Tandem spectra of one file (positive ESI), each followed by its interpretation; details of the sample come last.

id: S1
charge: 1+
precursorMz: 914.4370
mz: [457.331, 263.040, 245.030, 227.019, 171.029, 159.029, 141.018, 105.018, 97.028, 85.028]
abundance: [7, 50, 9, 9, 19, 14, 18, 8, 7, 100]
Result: Best ion formula, uncertain: C44H68NO19+. RT = 5.0 min.
Peaks:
85.028 C4H5O2+
97.028 C5H5O2+
105.018 C3H5O4+
141.018 C6H5O4+
159.029 C6H7O5+
171.029 C7H7O5+
227.019 C9H7O7+
245.030 C9H9O8+
263.040 C9H11O9+
457.331 C29H45O4+

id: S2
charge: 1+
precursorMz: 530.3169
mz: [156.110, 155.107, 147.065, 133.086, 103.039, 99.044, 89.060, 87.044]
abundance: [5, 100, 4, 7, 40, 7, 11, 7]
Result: C23H48NO12+; most likely C23H44O12 as [M+NH4]+. No structure assigned. RT = 3.8 min.
Peaks:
87.044 C4H7O2+
89.060 C4H9O2+
99.044 C5H7O2+
103.039 C4H7O3+
133.086 C6H13O3+
147.065 C6H11O4+
155.107 C9H15O2+

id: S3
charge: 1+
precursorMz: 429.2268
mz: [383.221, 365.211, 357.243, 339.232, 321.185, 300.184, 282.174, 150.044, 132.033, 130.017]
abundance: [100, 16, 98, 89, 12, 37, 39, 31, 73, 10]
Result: Precursor loses CH2O2 to 383.221, CH2O2 + H2O to 365.211, C5H7NO3 to 300.184. RT = 4.8 min

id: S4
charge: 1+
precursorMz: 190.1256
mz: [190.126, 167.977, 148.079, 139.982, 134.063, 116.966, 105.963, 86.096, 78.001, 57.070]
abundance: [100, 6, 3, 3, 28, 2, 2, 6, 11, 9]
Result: C9H20NOS+; most likely C9H19NOS as [M+H]+. No structure assigned. RT = 4.1 min.
Peaks:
57.070 C4H9+
78.001 CH4NOS+
86.096 C5H12N+
134.063 C5H12NOS+
148.079 C6H14NOS+
190.126 C9H20NOS+ (precursor)

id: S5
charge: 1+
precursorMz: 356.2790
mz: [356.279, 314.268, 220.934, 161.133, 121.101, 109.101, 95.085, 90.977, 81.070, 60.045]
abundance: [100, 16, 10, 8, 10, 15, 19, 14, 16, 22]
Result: C20H38NO4+; most likely C20H37NO4 as [M+H]+. No structure assigned. RT = 5.4 min.
Peaks:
60.045 C2H6NO+
81.070 C6H9+
95.085 C7H11+
109.101 C8H13+
121.101 C9H13+
161.133 C12H17+
314.268 C18H36NO3+
356.279 C20H38NO4+ (precursor)

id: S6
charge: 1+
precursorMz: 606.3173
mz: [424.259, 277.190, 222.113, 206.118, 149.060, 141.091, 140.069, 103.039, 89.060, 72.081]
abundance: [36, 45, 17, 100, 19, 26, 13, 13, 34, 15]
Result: Best ion formula, uncertain: C34H44N3O7+. Another ion of the same compound would help confirm this. RT = 3.8 min.
Peaks:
72.081 C4H10N+
103.039 C4H7O3+
141.091 C8H13O2+
149.060 C9H9O2+
206.118 C12H16NO2+
222.113 C12H16NO3+
277.190 C16H25N2O2+
424.259 C25H34N3O3+

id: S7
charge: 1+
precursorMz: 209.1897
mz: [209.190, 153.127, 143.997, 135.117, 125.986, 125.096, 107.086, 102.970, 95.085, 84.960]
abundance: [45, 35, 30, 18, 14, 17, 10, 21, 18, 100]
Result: The ion is C14H25O+. Some main peaks are unassigned, so the spectrum may be mixed. RT = 5.3 min

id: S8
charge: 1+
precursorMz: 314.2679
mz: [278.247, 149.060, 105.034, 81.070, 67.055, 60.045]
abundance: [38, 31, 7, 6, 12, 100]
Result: C18H36NO3+; most likely C18H35NO3 as [M+H]+. No structure assigned. RT = 4.8 min.
Possible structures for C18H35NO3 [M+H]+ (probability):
Prosopinine, CCC(=O)CCCCCCCCCC1CCC(O)C(CO)N1 (9%)
12-[5-hydroxy-6-(hydroxymethyl)piperidin-2-yl]dodecan-2-one, CC(=O)CCCCCCCCCCC1CCC(O)C(CO)N1 (7%)
12-[5-hydroxy-6-(hydroxymethyl)piperidin-2-yl]dodecan-6-one, CCCCCC(=O)CCCCCCC1CCC(O)C(CO)N1 (5%)
not listed (79%)
Peaks:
60.045 C2H6NO+
67.055 C5H7+
81.070 C6H9+
105.034 C7H5O+
278.247 C18H32NO+

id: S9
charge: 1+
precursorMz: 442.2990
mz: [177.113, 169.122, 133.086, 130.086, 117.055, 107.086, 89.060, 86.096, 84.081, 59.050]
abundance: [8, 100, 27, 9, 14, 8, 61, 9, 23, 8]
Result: By mass alone: 133.086 C6H13O3+, 117.055 C5H9O3+, 107.086 C8H11+, 89.060 C4H9O2+, 86.096 C5H12N+, 84.081 C5H10N+, 59.050 C3H7O+. Formula candidates: C20H44NO9+ 0.27. RT = 4.0 min

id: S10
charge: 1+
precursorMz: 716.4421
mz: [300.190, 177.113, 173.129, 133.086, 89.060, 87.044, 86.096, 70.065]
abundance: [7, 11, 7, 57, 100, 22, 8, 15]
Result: By mass alone: 173.129 C8H17N2O2+, 133.086 C6H13O3+, 89.060 C4H9O2+, 87.044 C4H7O2+, 86.096 C5H12N+, 70.065 C4H8N+. RT = 3.7 min

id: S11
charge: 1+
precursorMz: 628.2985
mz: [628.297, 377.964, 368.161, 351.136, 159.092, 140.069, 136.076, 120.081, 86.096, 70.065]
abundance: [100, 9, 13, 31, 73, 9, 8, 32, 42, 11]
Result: Best ion formula, uncertain: C34H43N3NaO7+. Another ion of the same compound would help confirm this. RT = 3.8 min.
Peaks:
70.065 C4H8N+
86.096 C5H12N+
120.081 C8H10N+
136.076 C8H10NO+
140.069 C5H11NNaO2+
159.092 C10H11N2+
351.136 C23H20NaO2+
628.297 C34H43N3NaO7+ (precursor)

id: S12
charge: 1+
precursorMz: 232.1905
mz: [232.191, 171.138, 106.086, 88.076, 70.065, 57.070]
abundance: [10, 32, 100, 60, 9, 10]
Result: Likely N,N-bis(2-hydroxyethyl)octanamide, CCCCCCCC(=O)N(CCO)CCO (C12H25NO3, [M+H]+). RT = 3.9 min.
Possible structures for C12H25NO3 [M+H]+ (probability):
N,N-bis(2-hydroxyethyl)octanamide, CCCCCCCC(=O)N(CCO)CCO (78%)
not listed (22%)
Peaks:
57.070 C4H9+ from *CCCC
70.065 C4H8N+
88.076 C4H10NO+
106.086 C4H12NO2+ from *N(CCO)CCO
171.138 C10H19O2+
232.191 C12H26NO3+ (precursor)

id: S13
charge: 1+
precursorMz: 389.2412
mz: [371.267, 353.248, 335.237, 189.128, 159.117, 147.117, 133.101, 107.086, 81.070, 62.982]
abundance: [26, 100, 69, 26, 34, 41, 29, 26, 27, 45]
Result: By mass alone: 159.117 C12H15+, 147.117 C11H15+, 133.101 C10H13+, 107.086 C8H11+, 81.070 C6H9+. RT = 4.8 min

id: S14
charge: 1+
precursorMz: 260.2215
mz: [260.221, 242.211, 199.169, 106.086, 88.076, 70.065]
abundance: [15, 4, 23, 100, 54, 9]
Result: Likely N,N-bis(2-hydroxyethyl)decanamide, CCCCCCCCCC(=O)N(CCO)CCO (C14H29NO3, [M+H]+). RT = 4.8 min.
Possible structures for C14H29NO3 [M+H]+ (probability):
N,N-bis(2-hydroxyethyl)decanamide, CCCCCCCCCC(=O)N(CCO)CCO (77%)
not listed (23%)
Peaks:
70.065 C4H8N+
88.076 C4H10NO+
106.086 C4H12NO2+ from *N(CCO)CCO
199.169 C12H23O2+
242.211 C14H28NO2+
260.221 C14H30NO3+ (precursor)

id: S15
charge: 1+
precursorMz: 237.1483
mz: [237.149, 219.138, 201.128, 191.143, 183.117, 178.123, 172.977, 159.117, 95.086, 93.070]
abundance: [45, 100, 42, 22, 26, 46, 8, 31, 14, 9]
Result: C14H21O3+; most likely C14H20O3 as [M+H]+. No structure assigned. RT = 4.6 min.
Possible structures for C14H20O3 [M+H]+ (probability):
9-(5-oxocyclopenten-1-yl)non-7-enoic acid, O=C(O)CCCCCC=CCC1=CCCC1=O (7%)
5-methyl-5-[3-(4-oxocyclohexen-1-yl)propyl]oxolan-2-one, CC1(CCCC2=CCC(=O)CC2)CCC(=O)O1 (4%)
not listed (89%)
Peaks:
93.070 C7H9+
95.086 C7H11+
159.117 C12H15+
183.117 C14H15+
191.143 C13H19O+
201.128 C14H17O+
219.138 C14H19O2+
237.149 C14H21O3+ (precursor)

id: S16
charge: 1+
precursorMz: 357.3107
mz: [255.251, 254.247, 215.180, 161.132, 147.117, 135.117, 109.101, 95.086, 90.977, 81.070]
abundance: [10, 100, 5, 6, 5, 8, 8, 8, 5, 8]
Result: Likely carboxymethyl-dimethyl-[3-(tridecanoylamino)propyl]azanium, CCCCCCCCCCCCC(=O)NCCC[N+](C)(C)CC(=O)[O-] or a close isomer (C20H40N2O3, [M+H]+). RT = 5.3 min.
Possible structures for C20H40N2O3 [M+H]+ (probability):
carboxymethyl-dimethyl-[3-(tridecanoylamino)propyl]azanium, CCCCCCCCCCCCC(=O)NCCC[N+](C)(C)CC(=O)[O-] (77%)
not listed (23%)
Peaks:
81.070 C6H9+
95.086 C7H11+
109.101 C8H13+
135.117 C10H15+
147.117 C11H15+
161.132 C12H17+
254.247 C16H32NO+

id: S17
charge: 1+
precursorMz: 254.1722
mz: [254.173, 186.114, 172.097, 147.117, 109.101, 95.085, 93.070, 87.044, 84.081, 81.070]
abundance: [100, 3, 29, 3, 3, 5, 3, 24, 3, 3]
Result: The ion is C12H25NNaO3+. Another ion of the same compound would help confirm this. RT = 3.9 min.
Peaks:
81.070 C6H9+
84.081 C5H10N+
87.044 C4H7O2+
93.070 C7H9+
95.085 C7H11+
109.101 C8H13+
147.117 C11H15+
254.173 C12H25NNaO3+ (precursor)

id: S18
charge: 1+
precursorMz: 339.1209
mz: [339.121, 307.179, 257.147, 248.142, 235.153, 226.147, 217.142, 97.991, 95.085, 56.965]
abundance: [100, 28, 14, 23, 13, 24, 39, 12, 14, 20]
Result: By mass alone: 95.085 C7H11+. RT = 5.2 min

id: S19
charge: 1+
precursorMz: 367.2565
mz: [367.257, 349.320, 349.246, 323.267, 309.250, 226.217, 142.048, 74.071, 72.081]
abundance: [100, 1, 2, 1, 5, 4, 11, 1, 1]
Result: Likely CCCCCCCCCCCC(=O)NCCN(CCO)CC(=O)O or a close isomer (C18H36N2O4, [M+Na]+). RT = 4.8 min.
Possible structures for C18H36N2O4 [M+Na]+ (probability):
CCCCCCCCCCCC(=O)NCCN(CCO)CC(=O)O (76%)
not listed (24%)
Peaks:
72.081 C4H10N+
142.048 C4H9NNaO3+
226.217 C14H28NO+
309.250 C16H34N2NaO2+
323.267 C17H36N2NaO2+
349.246 C18H34N2NaO3+
367.257 C18H36N2NaO4+ (precursor)

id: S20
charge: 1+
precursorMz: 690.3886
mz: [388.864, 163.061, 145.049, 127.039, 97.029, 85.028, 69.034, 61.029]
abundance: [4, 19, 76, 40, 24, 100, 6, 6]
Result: [M+NH4]+ of C30H56O16; a weak lead is CCCCCCCCCCCCOC1OC(CO)C(OC2OC(CO)C(OC3OC(CO)C(O)C(O)C3O)C(O)C2O)C(O)C1O or something close to it. RT = 4.9 min.
Possible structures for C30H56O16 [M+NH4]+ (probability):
CCCCCCCCCCCCOC1OC(CO)C(OC2OC(CO)C(OC3OC(CO)C(O)C(O)C3O)C(O)C2O)C(O)C1O (19%)
CCCCCCCCCCCCOC1OC(CO)C(O)C(OC2OC(CO)C(O)C(OC3OC(CO)C(O)C(O)C3O)C2O)C1O (6%)
not listed (75%)
Peaks:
61.029 C2H5O2+
69.034 C4H5O+
85.028 C4H5O2+
97.029 C5H5O2+
127.039 C6H7O3+
145.049 C6H9O4+
163.061 C6H11O5+

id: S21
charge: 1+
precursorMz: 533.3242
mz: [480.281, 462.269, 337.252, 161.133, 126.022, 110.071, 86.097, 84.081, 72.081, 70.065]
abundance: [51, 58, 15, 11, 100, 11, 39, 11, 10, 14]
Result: [M+NH4]+ of C26H45NO7S; a weak lead is taurohyocholic acid, CC(CCC(=O)NCCS(=O)(=O)O)C1CCC2C3C(O)C(O)C4CC(O)CCC4(C)C3CCC12C or something close to it. RT = 3.8 min.
Possible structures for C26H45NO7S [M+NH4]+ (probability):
taurohyocholic acid, CC(CCC(=O)NCCS(=O)(=O)O)C1CCC2C3C(O)C(O)C4CC(O)CCC4(C)C3CCC12C (18%)
CC(CCC(=O)NCCS(=O)(=O)O)C1CCC2C3(O)CCC4CC(O)CCC4(C)C3CC(O)C12C (9%)
not listed (73%)
Peaks:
70.065 C4H8N+
72.081 C4H10N+
84.081 C5H10N+
86.097 C5H12N+
126.022 C2H8NO3S+
161.133 C12H17+
462.269 C26H40NO4S+

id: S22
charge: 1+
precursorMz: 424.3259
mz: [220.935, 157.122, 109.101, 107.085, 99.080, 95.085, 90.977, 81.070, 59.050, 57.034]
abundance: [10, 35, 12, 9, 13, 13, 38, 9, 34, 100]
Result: C21H46NO7+; most likely C21H42O7 as [M+NH4]+. No structure assigned. RT = 5.2 min.
Possible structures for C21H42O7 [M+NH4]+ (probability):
C=CCOCC(C)OCC(C)OCC(C)OCC(C)OCC(C)OCC(C)O (43%)
1,5,9,13,17,21,25-heptaoxacyclooctacosane, C1COCCCOCCCOCCCOCCCOCCCOCCCOC1 (8%)
not listed (49%)
Peaks:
57.034 C3H5O+
59.050 C3H7O+
81.070 C6H9+
95.085 C7H11+
99.080 C6H11O+
107.085 C8H11+
109.101 C8H13+
157.122 C9H17O2+

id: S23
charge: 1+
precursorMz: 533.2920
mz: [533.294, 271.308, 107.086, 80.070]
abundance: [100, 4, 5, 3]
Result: The ion is C24H46NaO11+. Another ion of the same compound would help confirm this. RT = 5.1 min

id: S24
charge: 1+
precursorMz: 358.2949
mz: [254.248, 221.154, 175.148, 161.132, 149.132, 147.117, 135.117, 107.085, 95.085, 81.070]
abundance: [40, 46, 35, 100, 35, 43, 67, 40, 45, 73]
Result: Best ion formula, uncertain: C20H40NO4+. Another ion of the same compound would help confirm this. RT = 5.1 min.
Peaks:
81.070 C6H9+
95.085 C7H11+
107.085 C8H11+
135.117 C10H15+
147.117 C11H15+
149.132 C11H17+
161.132 C12H17+
175.148 C13H19+
254.248 C16H32NO+

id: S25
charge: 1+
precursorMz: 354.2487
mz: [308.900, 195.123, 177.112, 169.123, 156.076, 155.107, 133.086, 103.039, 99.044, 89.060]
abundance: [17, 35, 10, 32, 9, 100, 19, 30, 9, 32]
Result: Formula candidates: C16H36NO7+ 0.64. Assuming C16H36NO7+: main product ions: 195.123 C8H19O5+, 177.112 C8H17O4+, 169.123 C10H17O2+, 155.107 C9H15O2+, 133.086 C6H13O3+, 103.039 C4H7O3+, 99.044 C5H7O2+, 89.060 C4H9O2+. RT = 3.7 min

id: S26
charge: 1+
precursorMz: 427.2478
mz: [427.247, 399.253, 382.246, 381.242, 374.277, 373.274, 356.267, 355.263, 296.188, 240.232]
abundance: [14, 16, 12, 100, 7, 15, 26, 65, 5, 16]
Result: Precursor loses CO to 399.253, CH2O2 to 381.242. RT = 4.9 min

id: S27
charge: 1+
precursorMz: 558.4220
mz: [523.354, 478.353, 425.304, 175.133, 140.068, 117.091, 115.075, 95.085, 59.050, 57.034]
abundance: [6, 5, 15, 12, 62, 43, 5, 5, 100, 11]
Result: Likely PPG (9), CC(O)COC(C)COC(C)COC(C)COC(C)COC(C)COC(C)COC(C)COC(C)CO (C27H56O10, [M+NH4]+). RT = 5.0 min.
Possible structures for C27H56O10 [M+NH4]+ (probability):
PPG (9), CC(O)COC(C)COC(C)COC(C)COC(C)COC(C)COC(C)COC(C)COC(C)CO (90%)
not listed (10%)
Peaks:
57.034 C3H5O+
59.050 C3H7O+
95.085 C7H11+
115.075 C6H11O2+
117.091 C6H13O2+
175.133 C9H19O3+

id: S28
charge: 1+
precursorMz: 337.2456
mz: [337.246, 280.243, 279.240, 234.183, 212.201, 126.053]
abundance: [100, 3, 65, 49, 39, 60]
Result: Likely 2-[3-(decanoylamino)propyl-dimethylazaniumyl]acetate, CCCCCCCCCC(=O)NCCC[N+](C)(C)CC(=O)[O-] (C17H34N2O3, [M+Na]+). RT = 4.3 min.
Possible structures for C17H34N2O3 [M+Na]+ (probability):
2-[3-(decanoylamino)propyl-dimethylazaniumyl]acetate, CCCCCCCCCC(=O)NCCC[N+](C)(C)CC(=O)[O-] (72%)
not listed (28%)
Peaks:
126.053 C4H9NNaO2+
212.201 C13H26NO+ from *CCCNC(=O)CCCCCCCCC
234.183 C13H25NNaO+
279.240 C15H32N2NaO+ from *[N+](C)(C)CCCNC(=O)CCCCCCCCC
337.246 C17H34N2NaO3+ (precursor)

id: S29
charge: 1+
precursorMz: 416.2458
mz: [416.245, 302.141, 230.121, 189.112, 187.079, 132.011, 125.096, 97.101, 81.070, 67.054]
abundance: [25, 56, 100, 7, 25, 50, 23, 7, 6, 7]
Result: Formula candidates: C21H38NO5S+ 0.84. The first would be C21H37NO5S as [M+H]+. Assuming C21H38NO5S+: fragments: 302.141 C14H24NO4S+, 230.121 C11H20NO2S+, 189.112 C9H17O4+, 187.079 C9H15O2S+, 132.011 C4H6NO2S+, 125.096 C8H13O+, 97.101 C7H13+, 81.070 C6H9+, 67.054 C5H7+. RT = 4.6 min

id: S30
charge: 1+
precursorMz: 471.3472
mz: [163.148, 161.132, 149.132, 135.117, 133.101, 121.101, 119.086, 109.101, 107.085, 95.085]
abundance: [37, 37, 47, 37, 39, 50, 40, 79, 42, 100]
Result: C30H47O4+; most likely C30H46O4 as [M+H]+. No structure assigned. RT = 5.4 min.
Possible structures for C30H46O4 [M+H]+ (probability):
C=C(C)C1CCC2(C(=O)O)CCC3(C)C(CCC4C5(C)CCC(=O)C(C)(C)C5C(O)CC43C)C12 (9%)
C=C(C)C1CCC2(C(=O)O)CCC3(C)C(CCC4C5(C)CCC(=O)C(C)(CO)C5CCC43C)C12 (4%)
not listed (87%)
Peaks:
95.085 C7H11+
107.085 C8H11+
109.101 C8H13+
119.086 C9H11+
121.101 C9H13+
133.101 C10H13+
135.117 C10H15+
149.132 C11H17+
161.132 C12H17+
163.148 C12H19+

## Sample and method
Sample origin: Mus musculus
Mass spectrometer: Q Exactive
Preparation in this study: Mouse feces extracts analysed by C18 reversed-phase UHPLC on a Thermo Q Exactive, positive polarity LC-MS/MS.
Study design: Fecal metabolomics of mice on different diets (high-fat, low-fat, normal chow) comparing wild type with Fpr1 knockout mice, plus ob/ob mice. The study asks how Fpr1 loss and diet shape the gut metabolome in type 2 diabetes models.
Medium: normal chow diet
Material: feces
Genotype: ob/ob leptin-deficient
Data set: SEED - Fpr1
Tags: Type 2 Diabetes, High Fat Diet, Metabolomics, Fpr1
